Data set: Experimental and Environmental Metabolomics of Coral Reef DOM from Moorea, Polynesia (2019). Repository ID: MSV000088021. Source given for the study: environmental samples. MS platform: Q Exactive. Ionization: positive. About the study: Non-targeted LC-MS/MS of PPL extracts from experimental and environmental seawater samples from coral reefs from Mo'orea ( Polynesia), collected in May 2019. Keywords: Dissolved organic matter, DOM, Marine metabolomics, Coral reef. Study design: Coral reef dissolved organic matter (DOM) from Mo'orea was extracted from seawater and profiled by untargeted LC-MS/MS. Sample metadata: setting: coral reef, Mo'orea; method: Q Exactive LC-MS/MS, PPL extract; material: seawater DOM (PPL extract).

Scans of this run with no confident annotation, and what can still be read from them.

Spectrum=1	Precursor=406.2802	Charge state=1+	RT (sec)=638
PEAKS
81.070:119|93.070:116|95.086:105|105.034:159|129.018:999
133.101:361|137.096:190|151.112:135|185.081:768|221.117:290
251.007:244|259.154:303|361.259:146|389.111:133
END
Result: Neutral losses: CH3NO to 361.259. Fragment formulas: 185.081 C9H13O4+, 133.101 C10H13+, 129.018 C5H5O4+. Tentatively CCCCCCOC(=O)C(O)(CC(=O)OCCCC)CC(=O)OCCCC or a related isomer (C20H36O7, [M+NH4]+). Class: Carboxylic acids and derivatives. (p = 0.52).
Candidates for C20H36O7 [M+NH4]+, with the chance of each: CCCCCCOC(=O)C(O)(CC(=O)OCCCC)CC(=O)OCCCC (25%); CCCCCCOC(=O)CC(O)(CC(=O)OCCCC)C(=O)OCCCC (in silico) (10%); something else (65%)

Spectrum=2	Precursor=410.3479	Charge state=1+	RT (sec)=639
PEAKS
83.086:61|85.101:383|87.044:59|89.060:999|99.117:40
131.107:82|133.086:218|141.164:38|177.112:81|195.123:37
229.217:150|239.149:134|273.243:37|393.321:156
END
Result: Neutral losses: NH3 to 393.321. Tentatively 2-[2-[2-[2-(2-undecoxyethoxy)ethoxy]ethoxy]ethoxy]ethanol, CCCCCCCCCCCOCCOCCOCCOCCOCCO or a related isomer (C21H44O6, [M+NH4]+). Class: Organooxygen compounds. (p = 0.51)

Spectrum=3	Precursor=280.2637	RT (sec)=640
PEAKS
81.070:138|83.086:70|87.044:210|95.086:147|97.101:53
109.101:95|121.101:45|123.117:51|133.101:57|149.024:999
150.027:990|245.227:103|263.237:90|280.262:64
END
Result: Neutral losses: H2O + NH3 to 245.227. Main product ions: 245.227 C18H29+, 109.101 C8H13+, 95.086 C7H11+, 81.070 C6H9+. Ion formula probably C18H34NO+. Some main peaks are unassigned, so the spectrum may be mixed.

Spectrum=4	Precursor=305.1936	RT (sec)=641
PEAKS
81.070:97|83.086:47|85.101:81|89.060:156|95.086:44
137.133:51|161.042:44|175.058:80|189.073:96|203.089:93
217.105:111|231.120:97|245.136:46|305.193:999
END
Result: Low-mass fragments fit 89.060 C4H9O2+, 85.101 C6H13+, 81.070 C6H9+. No formula scored well. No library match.

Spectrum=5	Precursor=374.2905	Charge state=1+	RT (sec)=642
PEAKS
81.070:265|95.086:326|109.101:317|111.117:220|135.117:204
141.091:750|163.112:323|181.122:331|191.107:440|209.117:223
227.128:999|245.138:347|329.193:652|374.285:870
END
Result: Low-mass fragments fit 163.112 C11H15O+, 141.091 C8H13O2+, 95.086 C7H11+. No formula scored well. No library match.

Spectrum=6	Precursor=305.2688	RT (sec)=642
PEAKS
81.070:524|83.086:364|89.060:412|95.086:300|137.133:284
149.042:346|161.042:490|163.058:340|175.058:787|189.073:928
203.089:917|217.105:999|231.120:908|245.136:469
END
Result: Main product ions: 95.086 C7H11+, 83.086 C6H11+, 81.070 C6H9+. C17H37O4+; most likely C17H36O4 as [M+H]+. No structure assigned.

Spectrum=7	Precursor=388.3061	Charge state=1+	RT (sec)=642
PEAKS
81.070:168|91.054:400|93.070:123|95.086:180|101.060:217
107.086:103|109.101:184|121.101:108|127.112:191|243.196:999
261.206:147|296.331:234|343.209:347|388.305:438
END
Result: Peaks explained: 243.196 C14H27O3+, 101.060 C5H9O2+, 91.054 C7H7+. Ion formula probably C21H42NO5+. (p = 0.75)

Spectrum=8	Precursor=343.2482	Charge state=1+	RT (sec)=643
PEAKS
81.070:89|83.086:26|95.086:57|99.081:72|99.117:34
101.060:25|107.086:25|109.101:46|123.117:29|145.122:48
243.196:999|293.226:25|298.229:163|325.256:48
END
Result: Fragment formulas: 243.196 C14H27O3+, 145.122 C8H17O2+, 109.101 C8H13+, 99.081 C6H11O+, 95.086 C7H11+, 81.070 C6H9+. Ion formula probably C19H35O5+. (p = 0.83)

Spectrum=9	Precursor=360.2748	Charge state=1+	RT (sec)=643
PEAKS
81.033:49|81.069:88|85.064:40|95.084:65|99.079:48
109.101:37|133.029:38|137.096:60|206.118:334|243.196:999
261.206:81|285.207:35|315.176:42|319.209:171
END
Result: Ion formula probably C19H38NO5+. (p = 0.76)

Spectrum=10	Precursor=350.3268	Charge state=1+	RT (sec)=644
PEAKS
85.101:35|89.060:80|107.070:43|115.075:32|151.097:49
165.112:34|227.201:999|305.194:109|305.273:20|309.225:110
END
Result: Composition C19H44NO4+; not identified further. A better scan would help confirm this. Some main peaks are unassigned, so the spectrum may be mixed.

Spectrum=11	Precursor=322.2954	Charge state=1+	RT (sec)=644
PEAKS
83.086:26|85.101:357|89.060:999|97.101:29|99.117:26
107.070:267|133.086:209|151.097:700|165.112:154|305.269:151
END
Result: Neutral losses: NH3 to 305.269. Tentatively 2-[2-(2-undecoxyethoxy)ethoxy]ethanol, CCCCCCCCCCCOCCOCCOCCO or a related isomer (C17H36O4, [M+NH4]+). Class: Organooxygen compounds. (p = 0.69).
Candidates for C17H36O4 [M+NH4]+, with the chance of each: 2-[2-(2-undecoxyethoxy)ethoxy]ethanol, CCCCCCCCCCCOCCOCCOCCO (69%); 2-[2-[2-(9-methyldecoxy)ethoxy]ethoxy]ethanol, CC(C)CCCCCCCCOCCOCCOCCO (7%); something else (24%)

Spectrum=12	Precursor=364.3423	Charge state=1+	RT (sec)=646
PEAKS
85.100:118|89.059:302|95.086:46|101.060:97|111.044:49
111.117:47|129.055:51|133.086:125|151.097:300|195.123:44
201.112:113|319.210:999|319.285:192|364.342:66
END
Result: Neutral losses: C2H7N to 319.285. Fragments: 319.285 C18H39O4+, 151.097 C6H15O4+, 85.100 C6H13+. Ion formula probably C20H46NO4+.

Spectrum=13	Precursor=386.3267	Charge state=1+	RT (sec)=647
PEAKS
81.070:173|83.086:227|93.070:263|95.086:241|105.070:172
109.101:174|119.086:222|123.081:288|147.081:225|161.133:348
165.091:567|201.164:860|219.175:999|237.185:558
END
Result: C22H44NO4+; most likely C22H40O4 as [M+NH4]+. No structure assigned. Class: Fatty Acyls. A better scan would help confirm this. (p = 0.91)

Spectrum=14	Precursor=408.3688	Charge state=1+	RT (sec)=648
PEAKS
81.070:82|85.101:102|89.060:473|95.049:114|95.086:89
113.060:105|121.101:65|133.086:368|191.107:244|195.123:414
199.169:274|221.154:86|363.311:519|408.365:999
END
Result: Neutral losses: C2H7N to 363.311. Low-mass fragments fit 133.086 C6H13O3+, 95.049 C6H7O+, 89.060 C4H9O2+. No formula scored well. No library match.

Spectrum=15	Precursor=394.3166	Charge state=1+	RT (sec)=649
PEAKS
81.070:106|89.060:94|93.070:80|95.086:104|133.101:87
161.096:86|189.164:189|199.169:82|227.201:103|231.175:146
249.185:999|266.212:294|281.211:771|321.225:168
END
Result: Composition C20H44NO6+; not identified further. A better scan would help confirm this.

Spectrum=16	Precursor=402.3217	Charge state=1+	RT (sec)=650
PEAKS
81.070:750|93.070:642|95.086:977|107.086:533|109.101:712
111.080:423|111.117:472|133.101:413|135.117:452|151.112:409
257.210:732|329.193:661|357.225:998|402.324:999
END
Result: Assigned ions: 95.086 C7H11+, 81.070 C6H9+. Ion formula probably C22H44NO5+. (p = 0.51)

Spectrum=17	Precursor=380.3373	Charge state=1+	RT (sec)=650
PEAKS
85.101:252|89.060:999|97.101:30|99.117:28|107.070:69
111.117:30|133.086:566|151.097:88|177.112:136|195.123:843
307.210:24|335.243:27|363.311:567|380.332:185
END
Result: Neutral losses: NH3 to 363.311. Fragments: 363.311 C20H43O5+, 195.123 C8H19O5+, 151.097 C6H15O4+, 107.070 C4H11O3+, 85.101 C6H13+. [M+NH4]+ of C20H42O5; probably 3,6,9,12-Tetraoxatetracosan-1-ol, CCCCCCCCCCCCOCCOCCOCCOCCO or a near isomer. Class: Organooxygen compounds. (p = 0.83).
Candidates for C20H42O5 [M+NH4]+, with the chance of each: 3,6,9,12-Tetraoxatetracosan-1-ol, CCCCCCCCCCCCOCCOCCOCCOCCO (83%); 2-[2-[2-[2-(3-methylundecoxy)ethoxy]ethoxy]ethoxy]ethanol, CCCCCCCCC(C)CCOCCOCCOCCOCCO (6%); something else (11%)

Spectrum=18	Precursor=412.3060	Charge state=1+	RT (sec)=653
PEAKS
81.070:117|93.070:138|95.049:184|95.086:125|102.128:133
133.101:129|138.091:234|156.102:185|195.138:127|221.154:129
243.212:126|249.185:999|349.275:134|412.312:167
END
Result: Ion formula probably C23H42NO5+. (p = 0.75)

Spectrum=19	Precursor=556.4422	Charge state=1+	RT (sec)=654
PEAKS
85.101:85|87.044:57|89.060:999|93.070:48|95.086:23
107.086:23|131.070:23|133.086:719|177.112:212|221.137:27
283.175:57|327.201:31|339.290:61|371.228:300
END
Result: [M+NH4]+ of C28H58O9; probably Octaethylene glycol monododecyl ether, CCCCCCCCCCCCOCCOCCOCCOCCOCCOCCOCCOCCO or a near isomer. Class: Organooxygen compounds. (p = 0.73).
Candidates for C28H58O9 [M+NH4]+, with the chance of each: Octaethylene glycol monododecyl ether, CCCCCCCCCCCCOCCOCCOCCOCCOCCOCCOCCOCCO (73%); something else (27%)

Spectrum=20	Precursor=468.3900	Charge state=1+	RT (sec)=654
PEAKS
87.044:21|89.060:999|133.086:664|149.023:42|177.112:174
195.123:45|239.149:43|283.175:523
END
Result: C24H54NO7+; most likely C24H50O7 as [M+NH4]+. No structure assigned. Class: Organooxygen compounds. (p = 0.84).
Candidates for C24H50O7 [M+NH4]+, with the chance of each: Hexaethylene glycol monododecyl ether, CCCCCCCCCCCCOCCOCCOCCOCCOCCOCCO (38%); CCCCCCCCCCC(C)OCCOCCOCCOCCOCCOCCO (in silico) (5%); something else (57%)

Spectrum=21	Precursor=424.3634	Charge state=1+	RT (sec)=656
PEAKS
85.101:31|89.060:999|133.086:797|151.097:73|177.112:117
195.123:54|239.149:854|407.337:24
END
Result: Fragment formulas: 239.149 C10H23O6+, 151.097 C6H15O4+. [M+NH4]+ of C22H46O6; probably Laureth-5, CCCCCCCCCCCCOCCOCCOCCOCCOCCO or a near isomer. Class: Organooxygen compounds. (p = 0.80).
Candidates for C22H46O6 [M+NH4]+, with the chance of each: Laureth-5, CCCCCCCCCCCCOCCOCCOCCOCCOCCO (80%); something else (20%)

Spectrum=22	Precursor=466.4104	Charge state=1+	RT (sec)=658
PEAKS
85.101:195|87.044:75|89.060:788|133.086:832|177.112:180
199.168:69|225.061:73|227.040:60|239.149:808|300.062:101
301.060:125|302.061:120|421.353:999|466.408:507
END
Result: Neutral losses: C2H7N to 421.353. Main product ions: 421.353 C23H49O6+, 239.149 C10H23O6+, 87.044 C4H7O2+, 85.101 C6H13+. Tentatively CCCCCCCCCCCCCCCOCCOCCOCCOCCOCCO or a related isomer (C25H52O6, [M+NH4]+). Class: Organooxygen compounds. (p = 0.52).
Candidates for C25H52O6 [M+NH4]+, with the chance of each: CCCCCCCCCCCCCCCOCCOCCOCCOCCOCCO (27%); something else (73%)

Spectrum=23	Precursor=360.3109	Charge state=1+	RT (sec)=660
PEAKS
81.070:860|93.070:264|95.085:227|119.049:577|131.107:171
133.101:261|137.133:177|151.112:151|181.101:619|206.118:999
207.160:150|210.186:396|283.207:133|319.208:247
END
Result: Ion formula probably C20H42NO4+. Another ion of the same compound would help confirm this. (p = 0.63)

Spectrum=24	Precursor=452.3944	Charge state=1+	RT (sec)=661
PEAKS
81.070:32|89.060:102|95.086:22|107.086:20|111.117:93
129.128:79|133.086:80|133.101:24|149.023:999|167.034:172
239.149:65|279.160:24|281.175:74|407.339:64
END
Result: Fragment formulas: 239.149 C10H23O6+, 129.128 C8H17O+, 111.117 C8H15+. C24H54NO6+; most likely C24H50O6 as [M+NH4]+. No structure assigned.

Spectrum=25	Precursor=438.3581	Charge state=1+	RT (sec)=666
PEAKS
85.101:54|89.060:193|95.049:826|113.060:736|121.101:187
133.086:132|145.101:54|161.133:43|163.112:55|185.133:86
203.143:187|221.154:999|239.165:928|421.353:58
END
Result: Fragment formulas: 239.165 C14H23O3+, 221.154 C14H21O2+, 203.143 C14H19O+, 121.101 C9H13+, 113.060 C6H9O2+, 95.049 C6H7O+. Ion formula probably C26H48NO4+. (p = 0.66)

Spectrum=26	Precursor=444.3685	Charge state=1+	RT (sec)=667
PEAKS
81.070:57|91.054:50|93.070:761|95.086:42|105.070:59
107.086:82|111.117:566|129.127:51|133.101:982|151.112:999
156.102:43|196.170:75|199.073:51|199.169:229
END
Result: C25H50NO5+; most likely C25H46O5 as [M+NH4]+. No structure assigned. A better scan would help confirm this. (p = 0.87)

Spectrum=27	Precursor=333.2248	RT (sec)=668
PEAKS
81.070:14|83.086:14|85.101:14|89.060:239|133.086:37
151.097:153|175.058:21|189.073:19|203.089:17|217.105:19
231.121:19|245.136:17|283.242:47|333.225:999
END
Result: Low-mass fragments fit 151.097 C6H15O4+, 133.086 C6H13O3+, 89.060 C4H9O2+. No formula scored well. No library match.

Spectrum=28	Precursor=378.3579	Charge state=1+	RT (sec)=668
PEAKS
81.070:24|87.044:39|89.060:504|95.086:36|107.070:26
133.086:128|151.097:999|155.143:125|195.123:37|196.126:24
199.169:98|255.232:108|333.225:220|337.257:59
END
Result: Tentatively 2-[2-(2-pentadecoxyethoxy)ethoxy]ethanol, CCCCCCCCCCCCCCCOCCOCCOCCO or a related isomer (C21H44O4, [M+NH4]+). (p = 0.52).
Candidates for C21H44O4 [M+NH4]+, with the chance of each: 2-[2-(2-pentadecoxyethoxy)ethoxy]ethanol, CCCCCCCCCCCCCCCOCCOCCOCCO (52%); something else (48%)

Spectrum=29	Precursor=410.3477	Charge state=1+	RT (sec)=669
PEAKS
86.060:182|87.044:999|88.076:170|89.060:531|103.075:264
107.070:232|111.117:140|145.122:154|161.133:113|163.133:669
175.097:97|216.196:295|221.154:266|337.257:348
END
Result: Composition C21H48NO6+; not identified further. Class: Organooxygen compounds. A better scan would help confirm this. (p = 0.94)
